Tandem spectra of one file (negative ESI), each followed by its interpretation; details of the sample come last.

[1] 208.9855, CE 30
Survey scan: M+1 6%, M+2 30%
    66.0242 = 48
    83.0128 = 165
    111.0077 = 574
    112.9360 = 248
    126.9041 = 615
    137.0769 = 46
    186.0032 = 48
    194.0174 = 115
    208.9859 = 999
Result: Mass differences fit H3PO4 to 111.0077. By mass alone: 111.0077 C5H3O3-, 83.0128 C4H3O2-. No confident formula. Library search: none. tR 1.3 min.

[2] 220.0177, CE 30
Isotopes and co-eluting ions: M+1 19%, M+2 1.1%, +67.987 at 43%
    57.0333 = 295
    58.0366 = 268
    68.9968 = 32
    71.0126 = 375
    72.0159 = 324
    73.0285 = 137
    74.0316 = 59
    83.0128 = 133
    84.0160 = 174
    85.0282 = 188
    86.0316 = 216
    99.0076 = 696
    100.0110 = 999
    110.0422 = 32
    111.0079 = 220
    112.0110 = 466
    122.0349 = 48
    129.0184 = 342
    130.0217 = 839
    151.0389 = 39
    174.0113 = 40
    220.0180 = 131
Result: Composition C7H7O8-; not identified further. What was isolated is the M+1 isotope of that ion. tR 1.3 min.

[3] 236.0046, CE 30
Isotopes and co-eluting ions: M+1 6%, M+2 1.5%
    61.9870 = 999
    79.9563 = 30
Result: Candidate ion formulas, none certain: C6H6NO9- (score 0.68, explains 64%); C7H10NO4S2- (score 0.31, explains 75%). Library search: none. tR 1.3 min.

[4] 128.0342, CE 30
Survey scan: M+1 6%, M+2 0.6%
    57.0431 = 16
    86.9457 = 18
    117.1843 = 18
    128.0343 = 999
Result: Best ion formula, uncertain: C5H6NO3-. A better scan would help confirm this. tR 1.3 min.

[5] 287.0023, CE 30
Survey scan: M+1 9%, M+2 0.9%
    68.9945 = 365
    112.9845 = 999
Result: Tentatively Dehydroascorbic acid, O=C1OC(C(O)CO)C(=O)C1=O (C6H6O6, [M+CF3COO]-). This ion alone may not settle the call. Confidence 0.66. tR 1.3 min.
Peak assignments: 68.9945 CF3- | 112.9845 C2F3O2-

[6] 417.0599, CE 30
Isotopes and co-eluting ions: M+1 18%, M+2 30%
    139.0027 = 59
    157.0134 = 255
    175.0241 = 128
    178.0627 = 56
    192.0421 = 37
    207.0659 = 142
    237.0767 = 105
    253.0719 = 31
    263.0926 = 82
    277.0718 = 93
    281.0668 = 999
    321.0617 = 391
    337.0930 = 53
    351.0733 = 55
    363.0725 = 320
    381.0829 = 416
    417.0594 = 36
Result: Composition C17H18ClO10-; not identified further. This ion alone may not settle the call. tR 1.3 min.

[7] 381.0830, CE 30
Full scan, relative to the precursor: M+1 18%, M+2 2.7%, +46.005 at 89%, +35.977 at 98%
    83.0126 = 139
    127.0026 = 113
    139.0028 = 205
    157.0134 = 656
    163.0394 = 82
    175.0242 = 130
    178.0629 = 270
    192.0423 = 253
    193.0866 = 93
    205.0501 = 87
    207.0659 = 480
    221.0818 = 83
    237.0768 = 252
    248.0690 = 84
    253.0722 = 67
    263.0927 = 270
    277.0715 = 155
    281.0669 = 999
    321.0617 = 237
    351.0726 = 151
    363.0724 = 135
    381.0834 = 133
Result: Composition C17H17O10-; not identified further. Confidence 0.99. tR 1.3 min.
Peak assignments: 83.0126 C4H3O2- | 127.0026 C5H3O4- | 157.0134 C6H5O5- | 163.0394 C9H7O3- | 175.0242 C6H7O6- | 178.0629 C10H10O3-• | 192.0423 C10H8O4-• | 193.0866 C11H13O3- | 205.0501 C11H9O4- | 207.0659 C11H11O4- | 381.0834 precursor

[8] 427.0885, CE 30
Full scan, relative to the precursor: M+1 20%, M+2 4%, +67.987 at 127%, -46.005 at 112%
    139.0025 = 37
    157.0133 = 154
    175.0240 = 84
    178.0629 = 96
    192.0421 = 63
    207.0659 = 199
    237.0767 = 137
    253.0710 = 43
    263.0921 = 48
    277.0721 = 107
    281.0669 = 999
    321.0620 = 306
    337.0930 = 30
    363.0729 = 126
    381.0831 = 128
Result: Composition C18H19O12-; not identified further. This ion alone may not settle the call. tR 1.3 min.

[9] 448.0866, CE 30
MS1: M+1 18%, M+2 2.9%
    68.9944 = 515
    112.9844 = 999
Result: Best ion formula, uncertain: C18H17F3NO9-. This ion alone may not settle the call. Confidence 0.72. tR 1.3 min.
Peak assignments: 68.9944 CF3- | 112.9844 C2F3O2-

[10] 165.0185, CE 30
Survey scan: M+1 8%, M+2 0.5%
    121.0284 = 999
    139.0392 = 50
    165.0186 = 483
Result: C8H5O4-; most likely C8H6O4 as [M-H]-. No structure assigned. A better scan would help confirm this. Confidence 0.90. tR 1.3 min.
Peak assignments: 121.0284 C7H5O2- loss of CO2 | 165.0186 precursor

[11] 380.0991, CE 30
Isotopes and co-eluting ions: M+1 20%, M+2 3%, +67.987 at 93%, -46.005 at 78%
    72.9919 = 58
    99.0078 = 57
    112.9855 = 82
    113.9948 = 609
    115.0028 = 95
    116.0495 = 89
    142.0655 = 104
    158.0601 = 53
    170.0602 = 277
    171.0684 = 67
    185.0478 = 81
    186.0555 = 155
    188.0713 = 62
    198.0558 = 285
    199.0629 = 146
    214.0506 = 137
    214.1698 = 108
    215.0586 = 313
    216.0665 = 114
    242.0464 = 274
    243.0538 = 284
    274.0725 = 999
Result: Composition C17H18NO9-; not identified further. This ion alone may not settle the call. tR 1.4 min.

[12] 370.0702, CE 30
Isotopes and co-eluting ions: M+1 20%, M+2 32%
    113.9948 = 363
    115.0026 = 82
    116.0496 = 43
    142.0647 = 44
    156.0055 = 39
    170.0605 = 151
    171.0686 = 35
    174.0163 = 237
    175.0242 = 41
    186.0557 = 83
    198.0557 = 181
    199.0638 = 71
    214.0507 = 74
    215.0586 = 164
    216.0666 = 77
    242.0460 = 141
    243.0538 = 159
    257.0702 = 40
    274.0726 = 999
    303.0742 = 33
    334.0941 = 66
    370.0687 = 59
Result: Composition C16H17ClNO7-; not identified further. This ion alone may not settle the call. tR 1.4 min.

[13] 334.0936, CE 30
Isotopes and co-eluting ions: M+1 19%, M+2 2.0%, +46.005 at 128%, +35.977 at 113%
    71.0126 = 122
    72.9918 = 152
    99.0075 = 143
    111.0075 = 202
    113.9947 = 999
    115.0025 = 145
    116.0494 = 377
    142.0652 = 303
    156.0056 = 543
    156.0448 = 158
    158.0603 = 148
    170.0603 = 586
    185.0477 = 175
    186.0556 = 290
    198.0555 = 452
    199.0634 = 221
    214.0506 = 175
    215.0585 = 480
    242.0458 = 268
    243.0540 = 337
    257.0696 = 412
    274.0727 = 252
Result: Best ion formula, uncertain: C16H16NO7-. Confidence 0.74. tR 1.4 min.
Peak assignments: 71.0126 C3H3O2- | 72.9918 C2HO3- | 99.0075 C4H3O3- | 111.0075 C5H3O3- | 113.9947 C4H2O4-• | 115.0025 C4H3O4- | 116.0494 C8H6N- | 142.0652 C10H8N- | 156.0056 C6H4O5-• | 156.0448 C10H6NO- | 158.0603 C10H8NO- | 170.0603 C11H8NO- | 185.0477 C11H7NO2-• | 186.0556 C11H8NO2- | 198.0555 C12H8NO2- | 199.0634 C12H9NO2-• | 214.0506 C12H8NO3-

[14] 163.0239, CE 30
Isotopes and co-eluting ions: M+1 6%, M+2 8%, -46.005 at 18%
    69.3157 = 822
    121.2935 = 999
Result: Best ion formula, uncertain: C5H7O6-. This ion alone may not settle the call. tR 1.4 min.

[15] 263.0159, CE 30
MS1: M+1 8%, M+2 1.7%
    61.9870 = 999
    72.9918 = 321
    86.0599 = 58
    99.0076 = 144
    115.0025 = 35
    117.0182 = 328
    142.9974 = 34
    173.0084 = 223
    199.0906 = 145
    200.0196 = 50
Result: Reads as inorganic or metal-containing ion. A better scan would help confirm this. Confidence 0.78. tR 1.4 min.

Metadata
Organism or sample type: Arabidopsis thaliana
Instrument: Thermo Q Exactive HF hybrid Orbitrap
Method: HILIC amide, negative mode
Material: plant tissue
Study: Arabidopsis Nit1 knockout metabolomics
Accession: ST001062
